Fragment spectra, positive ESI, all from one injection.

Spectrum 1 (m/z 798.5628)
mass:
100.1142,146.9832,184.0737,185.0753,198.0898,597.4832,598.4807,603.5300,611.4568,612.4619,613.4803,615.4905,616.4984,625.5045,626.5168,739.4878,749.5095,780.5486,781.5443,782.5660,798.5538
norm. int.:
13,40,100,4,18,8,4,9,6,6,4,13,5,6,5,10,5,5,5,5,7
Assigned ions: 749.5095 C43H74O8P+, 739.4878 C41H72O9P+, 615.4905 C39H68O3P+, 612.4619 C31H67NO8P+, 597.4832 C32H70O7P+, 198.0898 C6H17NO4P+. C44H81NO9P+; most likely C44H80NO9P as [M+H]+. No structure assigned. Class: Glycerophospholipids. Retention 497 s.

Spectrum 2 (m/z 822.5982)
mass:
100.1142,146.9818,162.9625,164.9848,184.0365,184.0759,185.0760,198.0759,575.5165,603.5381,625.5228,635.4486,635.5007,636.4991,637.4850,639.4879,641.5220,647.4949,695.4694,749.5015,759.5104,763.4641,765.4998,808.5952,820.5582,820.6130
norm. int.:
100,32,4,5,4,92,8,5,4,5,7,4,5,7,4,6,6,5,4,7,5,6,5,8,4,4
Peaks explained: 636.4991 C34H71NO7P+, 635.5007 C35H72O7P+, 625.5228 C41H69O4+, 603.5381 C39H71O4+. Ion formula probably C47H85NO8P+. Much of the strong signal is not assigned to this ion. Retention 512 s.

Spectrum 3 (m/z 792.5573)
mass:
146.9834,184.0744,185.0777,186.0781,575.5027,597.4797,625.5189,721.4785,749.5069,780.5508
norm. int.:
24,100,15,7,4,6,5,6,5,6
Ion formula probably C45H79NO8P+. Class: Glycerophospholipids. A better scan would help confirm this. Retention 513 s.

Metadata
Source given for the study: animalia
Acquired on: maXis
Preparation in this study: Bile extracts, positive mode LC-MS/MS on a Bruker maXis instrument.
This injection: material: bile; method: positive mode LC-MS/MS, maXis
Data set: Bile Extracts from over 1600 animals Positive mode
Tags: Bile Acids, Animals, Bile Salts
